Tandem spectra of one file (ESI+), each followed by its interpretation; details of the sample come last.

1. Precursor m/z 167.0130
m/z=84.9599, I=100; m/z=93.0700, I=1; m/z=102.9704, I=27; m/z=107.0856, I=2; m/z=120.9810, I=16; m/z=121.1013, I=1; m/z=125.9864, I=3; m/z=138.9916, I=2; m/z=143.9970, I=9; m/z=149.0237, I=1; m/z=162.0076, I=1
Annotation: Reads as inorganic or metal-containing ion. Estimated probability 0.80. RT = 31 s

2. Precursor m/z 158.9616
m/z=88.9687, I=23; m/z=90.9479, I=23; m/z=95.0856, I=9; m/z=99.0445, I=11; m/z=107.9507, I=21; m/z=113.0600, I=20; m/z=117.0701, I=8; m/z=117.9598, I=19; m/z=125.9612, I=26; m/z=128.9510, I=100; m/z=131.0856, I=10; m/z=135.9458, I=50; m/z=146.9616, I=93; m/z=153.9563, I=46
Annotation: Reads as inorganic or metal-containing ion. Estimated probability 0.80. RT = 32 s

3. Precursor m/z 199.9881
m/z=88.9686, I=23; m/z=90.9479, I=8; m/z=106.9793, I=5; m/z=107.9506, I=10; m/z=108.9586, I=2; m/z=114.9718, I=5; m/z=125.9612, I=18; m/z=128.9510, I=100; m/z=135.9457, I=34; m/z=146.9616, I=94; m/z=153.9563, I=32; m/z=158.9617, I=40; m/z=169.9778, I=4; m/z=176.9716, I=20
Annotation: Reads as inorganic or metal-containing ion. Estimated probability 0.80. RT = 32 s

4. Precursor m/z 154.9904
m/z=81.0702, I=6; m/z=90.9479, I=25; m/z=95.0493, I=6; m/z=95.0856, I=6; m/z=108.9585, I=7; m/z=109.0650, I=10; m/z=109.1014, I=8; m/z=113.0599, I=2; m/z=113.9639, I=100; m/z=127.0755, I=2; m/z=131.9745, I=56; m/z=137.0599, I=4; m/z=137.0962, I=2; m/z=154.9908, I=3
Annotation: Reads as iron adduct ion (FeC4H7N2O+). Estimated probability 0.92. RT = 33 s

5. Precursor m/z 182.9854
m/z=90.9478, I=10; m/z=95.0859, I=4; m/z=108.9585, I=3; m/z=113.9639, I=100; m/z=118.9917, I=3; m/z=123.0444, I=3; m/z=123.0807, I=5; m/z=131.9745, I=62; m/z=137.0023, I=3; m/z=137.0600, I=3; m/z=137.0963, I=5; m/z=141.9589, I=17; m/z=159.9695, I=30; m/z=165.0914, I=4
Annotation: Reads as iron adduct ion (FeC5H7N2O2+). This scan alone may not settle the call. Estimated probability 0.92. RT = 33 s

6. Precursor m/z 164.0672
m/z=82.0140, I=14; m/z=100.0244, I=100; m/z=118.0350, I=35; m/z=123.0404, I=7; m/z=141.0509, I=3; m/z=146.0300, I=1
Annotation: Reads as magnesium adduct ion (MgC6H10N3O+). Estimated probability 0.56. RT = 34 s

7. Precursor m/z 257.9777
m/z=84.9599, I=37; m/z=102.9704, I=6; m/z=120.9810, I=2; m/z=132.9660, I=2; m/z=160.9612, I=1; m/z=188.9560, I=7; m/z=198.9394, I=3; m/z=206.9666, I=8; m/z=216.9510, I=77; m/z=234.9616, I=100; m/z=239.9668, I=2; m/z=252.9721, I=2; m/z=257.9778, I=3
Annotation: Reads as inorganic or metal-containing ion. Estimated probability 0.80. RT = 35 s

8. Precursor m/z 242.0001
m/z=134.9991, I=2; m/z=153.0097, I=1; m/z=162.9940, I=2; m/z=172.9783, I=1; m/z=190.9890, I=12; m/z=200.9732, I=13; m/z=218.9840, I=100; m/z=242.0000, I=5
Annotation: Reads as inorganic or metal-containing ion. Estimated probability 0.80. RT = 35 s

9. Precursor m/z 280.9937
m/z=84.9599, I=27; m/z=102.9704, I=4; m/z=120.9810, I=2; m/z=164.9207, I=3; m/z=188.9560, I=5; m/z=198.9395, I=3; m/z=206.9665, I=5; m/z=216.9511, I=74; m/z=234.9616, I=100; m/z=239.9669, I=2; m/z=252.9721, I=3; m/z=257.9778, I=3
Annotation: Reads as inorganic or metal-containing ion. Estimated probability 0.80. RT = 36 s

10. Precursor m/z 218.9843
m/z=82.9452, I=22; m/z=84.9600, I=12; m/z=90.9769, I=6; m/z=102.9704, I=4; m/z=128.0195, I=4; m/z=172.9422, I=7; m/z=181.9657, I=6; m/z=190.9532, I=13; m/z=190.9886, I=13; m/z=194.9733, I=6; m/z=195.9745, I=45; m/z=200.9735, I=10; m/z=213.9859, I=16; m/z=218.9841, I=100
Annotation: Reads as inorganic or metal-containing ion. Estimated probability 0.80. RT = 36 s

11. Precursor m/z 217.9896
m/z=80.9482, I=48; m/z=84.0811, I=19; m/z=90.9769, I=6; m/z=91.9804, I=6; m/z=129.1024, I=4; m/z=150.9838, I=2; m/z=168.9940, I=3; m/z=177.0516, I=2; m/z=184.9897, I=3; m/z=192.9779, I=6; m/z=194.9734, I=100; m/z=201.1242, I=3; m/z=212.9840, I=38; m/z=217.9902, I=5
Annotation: Reads as inorganic or metal-containing ion. Estimated probability 0.80. RT = 36 s

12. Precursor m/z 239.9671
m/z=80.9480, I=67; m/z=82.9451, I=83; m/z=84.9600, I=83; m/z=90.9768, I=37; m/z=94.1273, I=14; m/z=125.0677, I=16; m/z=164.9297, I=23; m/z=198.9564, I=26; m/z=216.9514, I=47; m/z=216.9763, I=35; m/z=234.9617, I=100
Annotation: Reads as inorganic or metal-containing ion. Estimated probability 0.80. RT = 37 s

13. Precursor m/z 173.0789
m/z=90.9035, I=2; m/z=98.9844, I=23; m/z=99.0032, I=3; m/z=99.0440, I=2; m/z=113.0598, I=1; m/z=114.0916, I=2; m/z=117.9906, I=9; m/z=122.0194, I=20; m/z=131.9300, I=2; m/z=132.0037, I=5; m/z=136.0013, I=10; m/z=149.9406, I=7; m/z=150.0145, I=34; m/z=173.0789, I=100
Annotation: Tentative composition C6H14NaO4+. This scan alone may not settle the call. RT = 43 s

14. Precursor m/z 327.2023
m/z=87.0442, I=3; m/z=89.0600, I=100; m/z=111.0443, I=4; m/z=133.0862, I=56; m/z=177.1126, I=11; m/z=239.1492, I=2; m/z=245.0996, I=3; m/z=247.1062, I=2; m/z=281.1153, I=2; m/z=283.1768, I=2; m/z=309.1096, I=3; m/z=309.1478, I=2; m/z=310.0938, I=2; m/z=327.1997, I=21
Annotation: Likely heptaethylene glycol, OCCOCCOCCOCCOCCOCCOCCO or a close isomer (C14H30O8, [M+H]+). Estimated probability 0.79. RT = 43 s.
Candidates for C14H30O8 [M+H]+, with the chance of each: heptaethylene glycol, OCCOCCOCCOCCOCCOCCOCCO, p=42%; not listed, p=58%

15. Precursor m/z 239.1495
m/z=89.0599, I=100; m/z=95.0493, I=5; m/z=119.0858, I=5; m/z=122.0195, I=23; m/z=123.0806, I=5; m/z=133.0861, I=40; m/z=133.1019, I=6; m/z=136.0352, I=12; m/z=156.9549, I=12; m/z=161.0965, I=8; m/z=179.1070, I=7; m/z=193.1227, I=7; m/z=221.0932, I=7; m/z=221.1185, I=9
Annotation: By mass alone: 133.0861 C6H13O3+, 89.0599 C4H9O2+. Possible markers: 133.0861 (polyethylene glycol unit), 89.0599 (polyethylene glycol unit). Ranked ion formulas (unconfirmed): C10H23O6+, score 0.30. RT = 45 s

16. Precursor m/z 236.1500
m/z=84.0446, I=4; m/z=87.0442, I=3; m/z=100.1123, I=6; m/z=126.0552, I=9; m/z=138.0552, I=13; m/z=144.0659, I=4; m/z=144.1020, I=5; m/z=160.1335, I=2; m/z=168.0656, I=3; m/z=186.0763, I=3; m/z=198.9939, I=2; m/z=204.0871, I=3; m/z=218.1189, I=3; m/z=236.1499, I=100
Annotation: By mass alone: 144.1020 C7H14NO2+, 100.1123 C6H14N+, 87.0442 C4H7O2+. RT = 45 s

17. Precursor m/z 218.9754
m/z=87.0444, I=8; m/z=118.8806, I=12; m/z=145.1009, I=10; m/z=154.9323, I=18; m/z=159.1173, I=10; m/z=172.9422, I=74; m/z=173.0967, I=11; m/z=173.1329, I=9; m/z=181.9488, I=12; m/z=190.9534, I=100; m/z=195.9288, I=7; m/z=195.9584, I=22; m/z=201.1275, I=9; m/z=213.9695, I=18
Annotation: Reads as inorganic or metal-containing ion. Estimated probability 0.80. RT = 47 s

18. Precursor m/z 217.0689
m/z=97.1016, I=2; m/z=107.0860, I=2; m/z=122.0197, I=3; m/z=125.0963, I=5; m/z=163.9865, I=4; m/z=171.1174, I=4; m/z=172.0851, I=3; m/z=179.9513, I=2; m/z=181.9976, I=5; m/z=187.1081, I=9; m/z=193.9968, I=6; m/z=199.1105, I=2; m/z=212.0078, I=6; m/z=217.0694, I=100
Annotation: No confident match or formula. RT = 47 s

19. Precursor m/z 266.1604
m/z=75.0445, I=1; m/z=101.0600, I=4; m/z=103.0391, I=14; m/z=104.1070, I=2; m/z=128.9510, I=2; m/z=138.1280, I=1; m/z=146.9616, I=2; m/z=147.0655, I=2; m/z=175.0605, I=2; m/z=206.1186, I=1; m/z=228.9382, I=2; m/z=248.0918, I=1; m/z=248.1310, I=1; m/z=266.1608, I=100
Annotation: Neutral losses: C6H10O5 to 104.1070. By mass alone: 147.0655 C6H11O4+, 103.0391 C4H7O3+, 101.0600 C5H9O2+. Ranked ion formulas (unconfirmed): C11H24NO6+, score 0.25. RT = 48 s

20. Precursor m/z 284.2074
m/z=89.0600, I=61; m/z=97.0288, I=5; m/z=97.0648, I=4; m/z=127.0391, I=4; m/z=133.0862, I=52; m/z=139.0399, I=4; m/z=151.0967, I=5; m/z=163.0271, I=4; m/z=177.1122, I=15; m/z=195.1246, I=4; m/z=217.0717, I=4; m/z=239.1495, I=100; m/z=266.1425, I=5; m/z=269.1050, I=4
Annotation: Neutral losses: C2H7N to 239.1495. [M+NH4]+ of C12H26O6; best candidate, uncertain: 3,6,9,12,15-Pentaoxaheptadecan-1-ol, CCOCCOCCOCCOCCOCCO. Class: Organooxygen compounds. Estimated probability 0.52. RT = 48 s.
Candidates for C12H26O6 [M+NH4]+, with the chance of each: 3,6,9,12,15-Pentaoxaheptadecan-1-ol, CCOCCOCCOCCOCCOCCO, p=52%; not listed, p=48%

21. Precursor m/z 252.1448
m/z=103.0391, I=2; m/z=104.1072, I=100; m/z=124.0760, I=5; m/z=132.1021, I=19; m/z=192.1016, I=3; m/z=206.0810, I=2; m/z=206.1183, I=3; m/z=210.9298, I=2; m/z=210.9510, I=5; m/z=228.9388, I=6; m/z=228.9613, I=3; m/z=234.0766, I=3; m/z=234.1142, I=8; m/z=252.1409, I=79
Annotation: By mass alone: 132.1021 C6H14NO2+, 104.1072 C5H14NO+. Possible markers: 104.1072 (choline). Ranked ion formulas (unconfirmed): C10H22NO6+, score 0.41. RT = 48 s

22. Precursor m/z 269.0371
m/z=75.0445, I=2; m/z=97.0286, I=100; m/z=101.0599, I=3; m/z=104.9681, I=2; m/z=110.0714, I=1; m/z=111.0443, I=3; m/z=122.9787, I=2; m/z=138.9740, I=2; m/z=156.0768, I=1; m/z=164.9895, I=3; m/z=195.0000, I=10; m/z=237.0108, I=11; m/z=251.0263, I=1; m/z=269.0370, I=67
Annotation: Neutral losses: CH4O to 237.0108. Ranked ion formulas (unconfirmed): C16H10ClO2+, score 0.14. RT = 52 s

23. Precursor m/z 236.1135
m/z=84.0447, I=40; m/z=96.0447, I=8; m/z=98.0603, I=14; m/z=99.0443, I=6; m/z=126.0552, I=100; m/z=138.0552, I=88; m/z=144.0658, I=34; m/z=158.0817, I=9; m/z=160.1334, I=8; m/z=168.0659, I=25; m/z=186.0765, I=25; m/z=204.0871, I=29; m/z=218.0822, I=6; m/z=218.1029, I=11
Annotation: Neutral losses: H2O to 218.1029, CH4O to 204.0871. Fragments: 144.0658 C6H10NO3+, 138.0552 C7H8NO2+, 126.0552 C6H8NO2+, 84.0447 C4H6NO+. Likely Methyl 2-acetamido-2-deoxy-glucopyranoside, COC1OC(CO)C(O)C(O)C1NC(C)=O or a close isomer (C9H17NO6, [M+H]+). Estimated probability 0.81. RT = 54 s.
Candidates for C9H17NO6 [M+H]+, with the chance of each: Methyl 2-acetamido-2-deoxy-glucopyranoside, COC1OC(CO)C(O)C(O)C1NC(C)=O, p=29%; COC1OC(CO)C(O)C(NC(C)=O)C1O, p=4%; COC1OC(C(O)CO)C(O)C1NC(C)=O, p=3%; not listed, p=64%

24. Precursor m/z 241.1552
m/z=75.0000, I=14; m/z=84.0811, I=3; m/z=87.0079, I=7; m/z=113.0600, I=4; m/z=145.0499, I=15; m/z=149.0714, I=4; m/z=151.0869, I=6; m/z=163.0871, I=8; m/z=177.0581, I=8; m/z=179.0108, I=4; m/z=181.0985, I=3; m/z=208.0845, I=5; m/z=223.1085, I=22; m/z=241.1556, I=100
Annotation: Tentative composition C12H21N2O3+. This ion alone may not settle the call. RT = 55 s

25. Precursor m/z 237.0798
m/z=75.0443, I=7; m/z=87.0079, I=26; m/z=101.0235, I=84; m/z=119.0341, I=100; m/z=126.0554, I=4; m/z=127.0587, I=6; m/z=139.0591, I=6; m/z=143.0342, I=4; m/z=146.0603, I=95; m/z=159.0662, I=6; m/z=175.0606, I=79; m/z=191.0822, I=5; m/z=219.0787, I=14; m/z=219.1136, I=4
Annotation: By mass alone: 119.0341 C4H7O4+, 101.0235 C4H5O3+, 87.0079 C3H3O3+. RT = 56 s

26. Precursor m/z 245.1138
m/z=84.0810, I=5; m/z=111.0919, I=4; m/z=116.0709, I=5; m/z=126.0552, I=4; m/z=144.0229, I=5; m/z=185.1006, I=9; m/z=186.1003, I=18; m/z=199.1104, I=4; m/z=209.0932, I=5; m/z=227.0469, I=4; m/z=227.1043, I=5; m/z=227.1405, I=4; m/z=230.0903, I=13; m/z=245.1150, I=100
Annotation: Neutral losses: H2O to 227.1043, 2 H2O to 209.0932, C5H7NO3 to 116.0709. [M+H]+ of C10H16N2O5; best candidate, uncertain: palythine, COC1C(=N)CC(O)(CO)CC1=NCC(=O)O. Class: Carboxylic acids and derivatives. Estimated probability 0.64. RT = 58 s.
Candidates for C10H16N2O5 [M+H]+, with the chance of each: palythine, COC1C(=N)CC(O)(CO)CC1=NCC(=O)O, p=64%; not listed, p=36%

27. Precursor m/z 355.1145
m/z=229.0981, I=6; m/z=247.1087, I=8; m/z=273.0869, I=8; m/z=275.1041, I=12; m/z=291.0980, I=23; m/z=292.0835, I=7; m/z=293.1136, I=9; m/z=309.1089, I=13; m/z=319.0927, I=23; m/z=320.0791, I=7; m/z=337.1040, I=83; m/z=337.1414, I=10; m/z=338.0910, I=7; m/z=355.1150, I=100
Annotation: Neutral losses: H2O to 337.1040, 2 H2O to 319.0927, CH2O2 to 309.1089, CH2O2 + H2O to 291.0980. Fragments: 337.1040 C15H17N2O7+, 319.0927 C15H15N2O6+. C15H19N2O8+; most likely C15H18N2O8 as [M+H]+. No structure assigned. Estimated probability 0.86. RT = 60 s

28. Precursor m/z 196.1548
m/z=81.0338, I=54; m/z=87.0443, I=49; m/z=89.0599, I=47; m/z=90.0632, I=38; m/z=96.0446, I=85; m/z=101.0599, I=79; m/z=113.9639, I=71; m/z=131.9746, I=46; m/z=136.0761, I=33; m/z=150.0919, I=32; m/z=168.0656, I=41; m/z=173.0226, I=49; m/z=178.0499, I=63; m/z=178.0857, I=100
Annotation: Tentative composition C8H22NO4+. This ion alone may not settle the call. RT = 61 s

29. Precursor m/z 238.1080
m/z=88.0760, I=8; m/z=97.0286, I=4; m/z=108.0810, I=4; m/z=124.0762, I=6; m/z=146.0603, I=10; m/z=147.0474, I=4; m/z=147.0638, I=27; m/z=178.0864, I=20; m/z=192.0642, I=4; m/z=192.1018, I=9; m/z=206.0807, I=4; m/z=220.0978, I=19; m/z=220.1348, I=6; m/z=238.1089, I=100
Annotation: Neutral losses: H2O to 220.0978, CH4O to 206.0807, CH2O2 to 192.1018, C2H4O2 to 178.0864. Fragments: 220.0978 C12H14NO3+, 178.0864 C10H12NO2+. The ion is C12H16NO4+. Estimated probability 1.00. RT = 61 s

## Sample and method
Source given for the study: environmental samples
Mass spectrometer: Q Exactive
Material: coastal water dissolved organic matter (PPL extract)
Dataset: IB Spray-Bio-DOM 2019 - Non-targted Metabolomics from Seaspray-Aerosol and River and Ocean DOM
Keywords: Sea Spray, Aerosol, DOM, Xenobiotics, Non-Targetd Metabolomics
